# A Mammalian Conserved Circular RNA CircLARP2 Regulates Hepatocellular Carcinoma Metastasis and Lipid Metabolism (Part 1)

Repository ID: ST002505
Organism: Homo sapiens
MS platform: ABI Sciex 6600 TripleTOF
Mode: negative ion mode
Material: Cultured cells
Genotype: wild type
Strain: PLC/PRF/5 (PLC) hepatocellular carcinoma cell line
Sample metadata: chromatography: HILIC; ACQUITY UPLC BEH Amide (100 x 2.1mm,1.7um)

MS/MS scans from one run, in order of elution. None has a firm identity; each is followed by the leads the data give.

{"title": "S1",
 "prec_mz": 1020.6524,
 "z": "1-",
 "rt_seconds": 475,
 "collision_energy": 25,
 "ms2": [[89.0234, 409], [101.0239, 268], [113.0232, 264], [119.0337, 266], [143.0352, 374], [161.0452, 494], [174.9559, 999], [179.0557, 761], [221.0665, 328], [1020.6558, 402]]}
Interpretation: Tentative composition C52H94NO18-. Another ion of the same compound would help confirm this.

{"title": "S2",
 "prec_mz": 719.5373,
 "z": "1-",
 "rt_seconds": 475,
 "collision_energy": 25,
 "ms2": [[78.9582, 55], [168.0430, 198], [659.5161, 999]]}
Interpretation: Probably SM 32:1;O2, C37H75N2O6P, as [M+HCOO]-. Estimated probability 0.87.
Fragment ions: 168.0430 C4H11NO4P-; 659.5161 C36H72N2O6P- loss of C2H4O2

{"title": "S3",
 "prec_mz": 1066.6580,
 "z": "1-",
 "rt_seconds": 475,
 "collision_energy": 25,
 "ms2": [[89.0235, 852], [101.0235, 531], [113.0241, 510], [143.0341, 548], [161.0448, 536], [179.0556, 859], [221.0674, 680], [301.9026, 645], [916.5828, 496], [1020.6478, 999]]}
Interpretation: Tentative composition C53H96NO20-. Another ion of the same compound would help confirm this.

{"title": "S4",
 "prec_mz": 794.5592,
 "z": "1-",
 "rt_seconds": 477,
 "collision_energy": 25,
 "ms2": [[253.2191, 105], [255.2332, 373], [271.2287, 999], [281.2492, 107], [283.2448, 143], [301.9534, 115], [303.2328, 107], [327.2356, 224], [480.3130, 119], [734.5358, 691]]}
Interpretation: Tentative composition C41H81NO11P-. Estimated probability 0.60. The spectrum may be mixed.
Fragment ions: 255.2332 C16H31O2-; 271.2287 C16H31O3-; 281.2492 C18H33O2-; 283.2448 C21H31-; 734.5358 C39H77NO9P- loss of C2H4O2

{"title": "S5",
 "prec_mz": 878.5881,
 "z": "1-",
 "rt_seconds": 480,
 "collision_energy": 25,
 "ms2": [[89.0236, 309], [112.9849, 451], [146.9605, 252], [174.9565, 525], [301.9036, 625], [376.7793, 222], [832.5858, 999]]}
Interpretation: Tentative composition C45H84NO15-. Some main peaks are unassigned, so the spectrum may be mixed.

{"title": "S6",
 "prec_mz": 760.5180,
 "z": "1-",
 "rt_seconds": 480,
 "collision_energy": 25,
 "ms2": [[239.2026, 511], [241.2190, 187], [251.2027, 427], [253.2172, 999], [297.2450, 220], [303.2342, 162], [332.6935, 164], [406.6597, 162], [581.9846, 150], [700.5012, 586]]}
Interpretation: Ion C40H75NO10P-, likely [M+HCOO]- of C39H74NO8P; structure open. Class: Glycerophospholipids. Estimated probability 0.74.
Fragment ions: 239.2026 C15H27O2-; 241.2190 C15H29O2-; 251.2027 C16H27O2-; 253.2172 C16H29O2-; 297.2450 C18H33O3-; 303.2342 C20H31O2-

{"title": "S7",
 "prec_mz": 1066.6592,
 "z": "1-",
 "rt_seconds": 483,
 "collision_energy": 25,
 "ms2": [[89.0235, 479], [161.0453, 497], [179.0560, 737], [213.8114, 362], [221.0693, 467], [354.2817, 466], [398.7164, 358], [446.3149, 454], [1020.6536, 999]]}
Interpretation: The ion is C53H96NO20-. A better scan would help confirm this. Estimated probability 0.95.
Fragment ions: 161.0453 C6H9O5-; 179.0560 C6H11O6-; 221.0693 C11H11NO4-•; 354.2817 C24H36NO-; 446.3149 C23H44NO7-; 1020.6536 C52H94NO18- loss of CH2O2

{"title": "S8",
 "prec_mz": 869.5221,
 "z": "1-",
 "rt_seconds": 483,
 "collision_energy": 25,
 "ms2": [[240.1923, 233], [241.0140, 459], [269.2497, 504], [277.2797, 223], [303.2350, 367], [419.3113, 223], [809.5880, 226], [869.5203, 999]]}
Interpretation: Ion C46H78O13P-, likely [M-H]- of C46H79O13P; structure open.

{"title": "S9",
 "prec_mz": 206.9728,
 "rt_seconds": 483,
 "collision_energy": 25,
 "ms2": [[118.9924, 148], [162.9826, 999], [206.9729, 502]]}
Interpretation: Likely inorganic or metal-containing ion. Estimated probability 0.80.

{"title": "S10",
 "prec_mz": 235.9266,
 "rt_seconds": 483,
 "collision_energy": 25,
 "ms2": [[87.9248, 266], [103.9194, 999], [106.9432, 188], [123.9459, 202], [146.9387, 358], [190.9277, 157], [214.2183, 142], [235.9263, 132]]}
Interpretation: Likely inorganic or metal-containing ion. Estimated probability 0.80.

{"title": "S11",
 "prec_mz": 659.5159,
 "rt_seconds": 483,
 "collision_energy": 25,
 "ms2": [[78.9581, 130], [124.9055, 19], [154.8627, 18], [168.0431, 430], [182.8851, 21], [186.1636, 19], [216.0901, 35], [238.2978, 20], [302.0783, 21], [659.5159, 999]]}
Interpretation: Ion C36H72N2O6P-, likely [M-H]- of C36H73N2O6P; structure open. Estimated probability 0.74.
Fragment ions: 168.0431 C4H11NO4P-; 659.5159 precursor

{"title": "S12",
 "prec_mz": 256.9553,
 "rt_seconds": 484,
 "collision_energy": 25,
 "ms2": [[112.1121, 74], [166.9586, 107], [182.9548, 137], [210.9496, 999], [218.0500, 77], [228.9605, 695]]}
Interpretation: Likely inorganic or metal-containing ion. Estimated probability 0.80.

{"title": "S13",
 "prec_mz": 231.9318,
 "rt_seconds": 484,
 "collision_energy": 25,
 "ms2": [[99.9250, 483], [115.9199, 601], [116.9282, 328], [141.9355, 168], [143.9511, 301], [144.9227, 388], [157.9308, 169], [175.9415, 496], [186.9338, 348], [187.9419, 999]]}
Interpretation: Likely inorganic or metal-containing ion. Estimated probability 0.80.

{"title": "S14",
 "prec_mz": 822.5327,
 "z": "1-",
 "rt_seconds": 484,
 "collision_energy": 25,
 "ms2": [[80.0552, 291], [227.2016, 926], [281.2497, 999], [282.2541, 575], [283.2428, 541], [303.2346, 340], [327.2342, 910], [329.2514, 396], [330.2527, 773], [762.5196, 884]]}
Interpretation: Tentative composition C45H77NO10P-.

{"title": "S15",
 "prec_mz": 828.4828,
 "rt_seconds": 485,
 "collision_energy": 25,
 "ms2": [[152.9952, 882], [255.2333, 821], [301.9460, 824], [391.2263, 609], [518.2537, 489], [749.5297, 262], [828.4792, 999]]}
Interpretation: The ion is C44H72NNaO10P-. Another ion of the same compound would help confirm this. Estimated probability 0.96.
Fragment ions: 255.2333 C16H31O2-; 301.9460 C7H4NaO10P-•; 828.4792 precursor
